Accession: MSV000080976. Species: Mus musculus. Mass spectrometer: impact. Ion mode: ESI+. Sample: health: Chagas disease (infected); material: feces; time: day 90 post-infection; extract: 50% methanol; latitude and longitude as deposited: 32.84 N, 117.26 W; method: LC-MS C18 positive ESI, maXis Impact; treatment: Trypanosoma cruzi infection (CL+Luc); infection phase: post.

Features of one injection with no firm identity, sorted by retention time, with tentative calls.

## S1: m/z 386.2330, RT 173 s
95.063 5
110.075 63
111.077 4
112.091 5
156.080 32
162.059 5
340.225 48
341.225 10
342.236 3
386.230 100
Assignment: Best ion formula, uncertain: C18H32N3O6+. This scan alone may not settle the call.
Peak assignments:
- 386.230 precursor
- 340.225 C17H30N3O4+

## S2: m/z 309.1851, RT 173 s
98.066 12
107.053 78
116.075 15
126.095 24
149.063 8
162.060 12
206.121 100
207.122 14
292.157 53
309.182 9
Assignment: Best ion formula, uncertain: C16H25N2O4+. This scan alone may not settle the call. Much of the strong signal is not assigned to this ion.

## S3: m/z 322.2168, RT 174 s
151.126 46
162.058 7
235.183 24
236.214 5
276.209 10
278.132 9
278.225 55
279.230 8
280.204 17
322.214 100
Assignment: Precursor loses CO2 to 278.225. Ranked ion formulas (unconfirmed): C15H33NO4P+ 0.52. The first would be C15H32NO4P as [M+H]+.

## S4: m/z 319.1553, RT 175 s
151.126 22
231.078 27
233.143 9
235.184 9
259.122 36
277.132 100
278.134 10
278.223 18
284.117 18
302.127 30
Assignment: Best ion formula, uncertain: C14H19N6O3+. This scan alone may not settle the call.
Peak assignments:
- 302.127 C14H16N5O3+
- 284.117 C14H14N5O2+
- 277.132 C13H17N4O3+
- 259.122 C13H15N4O2+
- 233.143 C12H17N4O+
- 231.078 C12H11N2O3+

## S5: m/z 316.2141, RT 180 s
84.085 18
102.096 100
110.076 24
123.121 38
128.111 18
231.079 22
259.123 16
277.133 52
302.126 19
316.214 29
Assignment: Best ion formula, uncertain: C16H30NO5+. This scan alone may not settle the call. Much of the strong signal is not assigned to this ion.

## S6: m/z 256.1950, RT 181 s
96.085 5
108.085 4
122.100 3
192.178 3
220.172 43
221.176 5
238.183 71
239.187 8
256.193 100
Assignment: Precursor loses H2O to 238.183, 2 H2O to 220.172.

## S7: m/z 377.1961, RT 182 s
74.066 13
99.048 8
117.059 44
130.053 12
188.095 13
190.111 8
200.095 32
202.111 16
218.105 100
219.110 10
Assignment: C16H29N2O8+; most likely C16H28N2O8 as [M+H]+. No structure assigned. This scan alone may not settle the call.
Peak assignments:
- 218.105 C9H16NO5+
- 200.095 C9H14NO4+

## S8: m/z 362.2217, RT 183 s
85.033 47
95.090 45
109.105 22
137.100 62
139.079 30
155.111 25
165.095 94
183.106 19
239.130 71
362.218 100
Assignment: Best ion formula, uncertain: C17H32NO7+. This scan alone may not settle the call. Much of the strong signal is not assigned to this ion.

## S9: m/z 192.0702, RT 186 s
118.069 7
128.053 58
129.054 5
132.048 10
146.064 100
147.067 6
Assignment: Tentatively N-acetyl-dl-methionine, CSCCC(NC(C)=O)C(=O)O (C7H13NO3S, [M+H]+). Likely class: Carboxylic acids and derivatives.
Possible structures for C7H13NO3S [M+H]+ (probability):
- N-acetyl-dl-methionine, CSCCC(NC(C)=O)C(=O)O (0.52)
- CC(=O)CNC(CCS)C(=O)O (0.05)
- something else (0.43)
Peak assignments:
- 146.064 C6H12NOS+
- 132.048 C5H10NOS+
- 128.053 C6H10NS+
- 118.069 C5H12NS+

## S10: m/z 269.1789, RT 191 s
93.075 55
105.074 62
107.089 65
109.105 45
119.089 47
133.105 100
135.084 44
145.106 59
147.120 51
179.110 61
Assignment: Unknown.

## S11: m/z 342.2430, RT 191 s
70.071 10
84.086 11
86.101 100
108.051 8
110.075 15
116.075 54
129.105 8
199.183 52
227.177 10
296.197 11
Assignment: Best ion formula, uncertain: C17H32N3O4+. Much of the strong signal is not assigned to this ion.

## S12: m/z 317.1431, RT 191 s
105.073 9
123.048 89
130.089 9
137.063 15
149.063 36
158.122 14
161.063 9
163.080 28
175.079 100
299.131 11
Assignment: Best ion formula, uncertain: C18H21O5+. This scan alone may not settle the call. Much of the strong signal is not assigned to this ion.

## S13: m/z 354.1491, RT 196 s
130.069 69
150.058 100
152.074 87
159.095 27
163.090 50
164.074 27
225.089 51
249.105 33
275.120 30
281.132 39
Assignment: Ranked ion formulas (unconfirmed): C16H24N3O4S+ 0.11.

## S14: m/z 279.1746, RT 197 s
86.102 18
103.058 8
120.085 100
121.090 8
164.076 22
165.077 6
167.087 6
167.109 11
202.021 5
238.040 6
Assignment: Ranked ion formulas (unconfirmed): C12H27N2O3S+ 0.51. The first would be C12H26N2O3S as [M+H]+. Assuming C12H27N2O3S+: assigned ions: 167.109 C10H15O2+, 167.087 C5H15N2O2S+, 164.076 C6H14NO2S+, 120.085 C5H14NS+, 103.058 C5H11S+.

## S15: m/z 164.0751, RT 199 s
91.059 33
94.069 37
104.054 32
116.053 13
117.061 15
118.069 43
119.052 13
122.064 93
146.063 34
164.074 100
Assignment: Best ion formula, uncertain: C6H14NO2S+. This scan alone may not settle the call.
Peak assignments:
- 164.074 precursor
- 146.063 C6H12NOS+
- 122.064 C4H12NOS+
- 119.052 C5H11OS+
- 118.069 C5H12NS+
- 116.053 C5H10NS+
- 104.054 C4H10NS+
- 91.059 C4H11S+

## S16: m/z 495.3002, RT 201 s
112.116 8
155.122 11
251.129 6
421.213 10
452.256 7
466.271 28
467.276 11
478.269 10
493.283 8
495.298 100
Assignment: C28H39N4O4+; most likely C28H38N4O4 as [M+H]+. No structure assigned. This scan alone may not settle the call.
Possible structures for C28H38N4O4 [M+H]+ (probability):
- O=C1CC2NCCCNCCCCN(CCCN1)C(=O)CCc1ccc(O)c(c1)Oc1ccc2cc1 (in silico) (0.11)
- O=C1CC2NCCCNCCCCN(CCCN1)C(=O)C(Cc1ccc(O)cc1)c1cc2ccc1O (in silico) (0.03)
- something else (0.86)
Peak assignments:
- 495.298 precursor
- 478.269 C28H36N3O4+
- 466.271 C27H36N3O4+
- 452.256 C26H34N3O4+
- 421.213 C25H29N2O4+

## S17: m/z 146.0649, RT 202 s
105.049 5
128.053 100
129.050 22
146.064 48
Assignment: C6H12NOS+; most likely C6H11NOS as [M+H]+. No structure assigned. This scan alone may not settle the call.
Peak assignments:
- 146.064 precursor
- 128.053 C6H10NS+

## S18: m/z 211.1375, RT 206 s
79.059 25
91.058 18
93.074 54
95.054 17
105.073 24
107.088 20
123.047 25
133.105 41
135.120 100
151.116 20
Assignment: Precursor loses C2H4O2 to 151.116.

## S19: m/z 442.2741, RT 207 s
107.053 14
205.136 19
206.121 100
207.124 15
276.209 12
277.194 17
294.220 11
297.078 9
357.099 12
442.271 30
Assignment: C25H36N3O4+; most likely C25H35N3O4 as [M+H]+. No structure assigned. Likely class: Phenols.
Possible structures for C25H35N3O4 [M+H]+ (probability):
- NCCCCN(CCCNC(=O)CCc1ccc(O)cc1)C(=O)CCc1ccc(O)cc1 (in silico) (0.11)
- O=C(CCc1ccc(O)cc1)NCCCCNCCCNC(=O)CCc1ccc(O)cc1 (in silico) (0.05)
- something else (0.84)
Peak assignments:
- 442.271 precursor
- 294.220 C16H28N3O2+
- 277.194 C16H25N2O2+
- 276.209 C16H26N3O+
- 206.121 C12H16NO2+
- 205.136 C12H17N2O+

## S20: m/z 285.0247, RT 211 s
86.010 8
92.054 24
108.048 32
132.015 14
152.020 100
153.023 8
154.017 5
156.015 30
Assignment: Best ion formula, uncertain: C10H10ClN4O2S+. Much of the strong signal is not assigned to this ion.

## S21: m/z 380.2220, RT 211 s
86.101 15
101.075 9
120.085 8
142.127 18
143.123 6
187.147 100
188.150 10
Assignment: The ion is C19H30N3O5+. This scan alone may not settle the call.

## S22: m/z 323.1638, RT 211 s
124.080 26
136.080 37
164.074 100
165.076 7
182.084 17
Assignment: Best ion formula, uncertain: C16H23N2O5+. This scan alone may not settle the call. Much of the strong signal is not assigned to this ion.

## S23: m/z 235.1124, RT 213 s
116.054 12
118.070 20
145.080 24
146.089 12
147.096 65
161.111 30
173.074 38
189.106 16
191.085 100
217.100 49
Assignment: Precursor loses CH2O2 to 189.106, C2H2O3 to 161.111. Ranked ion formulas (unconfirmed): C9H19N2O3S+ 0.88. The first would be C9H18N2O3S as [M+H]+. Assuming C9H19N2O3S+: peaks explained: 217.100 C9H17N2O2S+, 191.085 C7H15N2O2S+, 189.106 C8H17N2OS+, 173.074 C7H13N2OS+, 161.111 C7H17N2S+, 147.096 C6H15N2S+, 145.080 C6H13N2S+, 118.070 C5H12NS+, 116.054 C5H10NS+.

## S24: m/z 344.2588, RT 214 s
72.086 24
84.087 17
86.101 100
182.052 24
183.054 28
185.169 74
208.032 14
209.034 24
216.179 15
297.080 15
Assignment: Best ion formula, uncertain: C17H34N3O4+. This scan alone may not settle the call. Much of the strong signal is not assigned to this ion.

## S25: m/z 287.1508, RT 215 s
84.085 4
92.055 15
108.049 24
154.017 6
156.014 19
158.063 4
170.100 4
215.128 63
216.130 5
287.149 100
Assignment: C12H24NaO6+; most likely C12H24O6 as [M+Na]+. No structure assigned. Likely class: Carboxylic acids and derivatives. This scan alone may not settle the call.
Possible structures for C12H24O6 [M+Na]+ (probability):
- 3-[2-[2-(2-propoxyethoxy)ethoxy]ethoxy]propanoic acid, CCCOCCOCCOCCOCCC(=O)O (0.39)
- something else (0.61)

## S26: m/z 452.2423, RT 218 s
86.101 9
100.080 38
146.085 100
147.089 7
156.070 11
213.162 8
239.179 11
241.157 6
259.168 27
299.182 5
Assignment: C22H34N3O7+; most likely C22H33N3O7 as [M+H]+. No structure assigned. Likely class: Carboxylic acids and derivatives.
Peak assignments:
- 299.182 C11H27N2O7+
- 259.168 C12H23N2O4+
- 241.157 C12H21N2O3+
- 239.179 C18H23+
- 213.162 C11H21N2O2+

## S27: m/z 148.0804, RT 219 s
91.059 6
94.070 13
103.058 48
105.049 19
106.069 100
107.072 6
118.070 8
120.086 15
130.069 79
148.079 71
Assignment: C6H14NOS+; most likely C6H13NOS as [M+H]+. No structure assigned. This scan alone may not settle the call.
Peak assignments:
- 148.079 precursor
- 130.069 C6H12NS+
- 120.086 C5H14NS+
- 118.070 C5H12NS+
- 106.069 C4H12NS+
- 103.058 C5H11S+
- 91.059 C4H11S+

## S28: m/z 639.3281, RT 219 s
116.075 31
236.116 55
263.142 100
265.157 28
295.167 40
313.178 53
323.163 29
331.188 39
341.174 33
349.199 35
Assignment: Best ion formula, uncertain: C30H47N4O11+.
Possible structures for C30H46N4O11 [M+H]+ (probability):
- CC(C)CC(NC(=O)C(NCC(=O)C(O)C(O)C(O)CO)C(C)O)C(=O)NC(Cc1ccccc1)C(=O)N1CCCC1C(=O)O (in silico) (0.14)
- something else (0.86)
Peak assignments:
- 331.188 C15H27N2O6+
- 323.163 C16H23N2O5+
- 313.178 C15H25N2O5+
- 295.167 C15H23N2O4+
- 265.157 C14H21N2O3+
- 263.142 C14H19N2O3+
- 236.116 C9H18NO6+

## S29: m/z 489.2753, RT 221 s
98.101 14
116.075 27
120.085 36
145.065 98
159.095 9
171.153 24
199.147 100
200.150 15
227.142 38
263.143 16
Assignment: Best ion formula, uncertain: C25H37N4O6+.

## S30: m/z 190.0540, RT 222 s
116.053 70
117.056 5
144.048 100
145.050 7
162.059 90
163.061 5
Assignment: Likely metal adduct ion.

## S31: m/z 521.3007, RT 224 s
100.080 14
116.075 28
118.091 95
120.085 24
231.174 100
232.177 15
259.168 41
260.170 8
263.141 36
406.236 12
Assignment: C26H41N4O7+; most likely C26H40N4O7 as [M+H]+. No structure assigned. Likely class: Carboxylic acids and derivatives. This scan alone may not settle the call.
Peak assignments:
- 406.236 C21H32N3O5+
- 263.141 C14H19N2O3+
- 259.168 C12H23N2O4+
- 231.174 C11H23N2O3+

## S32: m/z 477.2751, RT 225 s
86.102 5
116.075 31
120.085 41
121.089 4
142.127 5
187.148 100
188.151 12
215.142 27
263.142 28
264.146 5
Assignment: C24H37N4O6+; most likely C24H36N4O6 as [M+H]+. No structure assigned. This scan alone may not settle the call.
Possible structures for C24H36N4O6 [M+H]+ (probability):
- CC(C)CC(NC(=O)C(N)C(C)O)C(=O)NC(Cc1ccccc1)C(=O)N1CCCC1C(=O)O (in silico) (0.07)
- CCC(C)C(NC(=O)C(N)C(C)O)C(=O)NC(Cc1ccccc1)C(=O)N1CCCC1C(=O)O (in silico) (0.05)
- something else (0.88)
Peak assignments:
- 263.142 C14H19N2O3+
- 187.148 C14H19+

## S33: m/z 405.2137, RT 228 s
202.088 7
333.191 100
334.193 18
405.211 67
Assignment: C17H34NaO9+; most likely C17H34O9 as [M+Na]+. No structure assigned.
Possible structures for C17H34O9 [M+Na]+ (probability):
- CCOCCOCCOCCOCCOCCOCCOCCC(=O)O (0.24)
- something else (0.76)

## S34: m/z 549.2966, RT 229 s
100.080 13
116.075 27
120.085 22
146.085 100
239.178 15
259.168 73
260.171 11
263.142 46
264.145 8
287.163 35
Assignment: Best ion formula, uncertain: C27H41N4O8+.
Peak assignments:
- 287.163 C13H23N2O5+
- 263.142 C14H19N2O3+
- 259.168 C12H23N2O4+
- 239.178 C13H23N2O2+
